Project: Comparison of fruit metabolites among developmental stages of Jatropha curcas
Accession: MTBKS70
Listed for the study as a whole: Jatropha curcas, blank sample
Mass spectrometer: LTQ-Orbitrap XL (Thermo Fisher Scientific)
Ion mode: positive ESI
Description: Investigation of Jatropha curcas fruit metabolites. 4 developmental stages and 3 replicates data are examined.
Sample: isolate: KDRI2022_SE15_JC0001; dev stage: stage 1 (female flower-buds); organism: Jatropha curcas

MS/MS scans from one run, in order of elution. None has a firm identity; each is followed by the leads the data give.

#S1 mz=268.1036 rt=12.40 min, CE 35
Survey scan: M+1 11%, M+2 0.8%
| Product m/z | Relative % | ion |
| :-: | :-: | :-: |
| 137.1061 | 7 | C8H13N2+ |
| 136.0618 | 100 | C5H6N5+ protonated adenine |
Which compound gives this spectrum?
[M+H]+ of C10H13N5O4, probably Adenosine, Nc1ncnc2c1ncn2C1OC(CO)C(O)C1O. A better scan would help confirm this.
Candidates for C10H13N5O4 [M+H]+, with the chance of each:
  Adenosine, Nc1ncnc2c1ncn2C1OC(CO)C(O)C1O (0.70)
  something else (0.30)

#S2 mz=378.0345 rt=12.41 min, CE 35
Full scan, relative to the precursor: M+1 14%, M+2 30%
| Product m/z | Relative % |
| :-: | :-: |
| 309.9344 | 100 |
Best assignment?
Likely inorganic or metal-containing ion. A better scan would help confirm this.

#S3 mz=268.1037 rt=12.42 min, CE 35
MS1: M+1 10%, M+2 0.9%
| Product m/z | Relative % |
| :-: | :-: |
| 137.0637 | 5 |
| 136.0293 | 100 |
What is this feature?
The ion is C10H14N5O4+. A better scan would help confirm this. Much of the strong signal is not assigned to this ion.

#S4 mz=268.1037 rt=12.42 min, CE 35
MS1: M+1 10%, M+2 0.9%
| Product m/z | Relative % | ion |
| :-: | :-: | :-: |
| 137.0348 | 7 | C6H5N2O2+ |
| 136.0996 | 100 |  |
Identity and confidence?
Tentatively Adenosine, Nc1ncnc2c1ncn2C1OC(CO)C(O)C1O or a related isomer (C10H13N5O4, [M+H]+). A better scan would help confirm this.
Candidates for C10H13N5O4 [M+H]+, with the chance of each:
  Adenosine, Nc1ncnc2c1ncn2C1OC(CO)C(O)C1O (0.40)
  something else (0.60)

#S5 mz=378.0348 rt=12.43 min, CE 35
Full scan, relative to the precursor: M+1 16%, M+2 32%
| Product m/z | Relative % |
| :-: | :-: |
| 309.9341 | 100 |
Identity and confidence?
Likely inorganic or metal-containing ion. A better scan would help confirm this.

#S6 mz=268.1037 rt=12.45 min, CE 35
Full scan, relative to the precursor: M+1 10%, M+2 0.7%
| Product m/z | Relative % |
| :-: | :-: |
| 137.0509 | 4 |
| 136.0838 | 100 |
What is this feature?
Tentatively Adenosine, Nc1ncnc2c1ncn2C1OC(CO)C(O)C1O or a related isomer (C10H13N5O4, [M+H]+). A better scan would help confirm this.
Candidates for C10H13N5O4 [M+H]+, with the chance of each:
  Adenosine, Nc1ncnc2c1ncn2C1OC(CO)C(O)C1O (0.40)
  something else (0.60)

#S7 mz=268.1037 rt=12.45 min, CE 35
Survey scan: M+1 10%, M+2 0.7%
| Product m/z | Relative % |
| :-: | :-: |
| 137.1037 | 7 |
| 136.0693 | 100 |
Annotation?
The ion is C10H14N5O4+. A better scan would help confirm this. Much of the strong signal is not assigned to this ion.

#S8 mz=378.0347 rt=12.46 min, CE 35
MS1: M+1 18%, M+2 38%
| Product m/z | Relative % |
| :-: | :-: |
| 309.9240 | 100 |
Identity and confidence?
Likely inorganic or metal-containing ion. A better scan would help confirm this.

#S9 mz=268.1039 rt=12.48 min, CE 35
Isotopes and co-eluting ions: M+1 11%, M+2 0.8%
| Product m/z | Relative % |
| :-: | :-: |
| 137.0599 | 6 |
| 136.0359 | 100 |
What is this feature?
[M+H]+ of C10H13N5O4, probably Adenosine, Nc1ncnc2c1ncn2C1OC(CO)C(O)C1O. A better scan would help confirm this.
Candidates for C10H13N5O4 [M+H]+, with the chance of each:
  Adenosine, Nc1ncnc2c1ncn2C1OC(CO)C(O)C1O (0.74)
  something else (0.26)

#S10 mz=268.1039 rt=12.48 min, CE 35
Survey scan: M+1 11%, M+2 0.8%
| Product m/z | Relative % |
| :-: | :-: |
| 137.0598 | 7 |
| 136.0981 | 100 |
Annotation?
The ion is C10H14N5O4+. A better scan would help confirm this.

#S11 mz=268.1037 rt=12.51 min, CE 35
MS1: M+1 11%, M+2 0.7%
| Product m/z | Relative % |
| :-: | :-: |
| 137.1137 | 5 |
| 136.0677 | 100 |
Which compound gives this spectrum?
Ion formula probably C10H14N5O4+. A better scan would help confirm this. Much of the strong signal is not assigned to this ion.

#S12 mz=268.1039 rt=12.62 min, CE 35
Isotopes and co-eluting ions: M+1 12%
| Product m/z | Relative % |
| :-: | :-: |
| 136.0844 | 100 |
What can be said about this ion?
Ion formula probably C10H14N5O4+. A better scan would help confirm this.

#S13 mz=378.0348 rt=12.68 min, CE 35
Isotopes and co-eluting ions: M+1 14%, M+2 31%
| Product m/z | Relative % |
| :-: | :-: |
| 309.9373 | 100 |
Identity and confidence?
Likely inorganic or metal-containing ion. A better scan would help confirm this.

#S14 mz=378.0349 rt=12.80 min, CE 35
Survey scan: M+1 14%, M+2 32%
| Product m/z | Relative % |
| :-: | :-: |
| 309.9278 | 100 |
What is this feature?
Likely inorganic or metal-containing ion. A better scan would help confirm this.

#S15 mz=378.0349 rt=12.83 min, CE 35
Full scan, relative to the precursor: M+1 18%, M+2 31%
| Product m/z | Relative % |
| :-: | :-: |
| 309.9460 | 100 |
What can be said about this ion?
Likely inorganic or metal-containing ion. A better scan would help confirm this.

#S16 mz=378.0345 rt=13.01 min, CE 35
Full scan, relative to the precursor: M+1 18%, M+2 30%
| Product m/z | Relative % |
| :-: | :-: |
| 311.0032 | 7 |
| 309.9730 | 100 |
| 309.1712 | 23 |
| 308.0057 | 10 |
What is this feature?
Likely inorganic or metal-containing ion. A better scan would help confirm this.
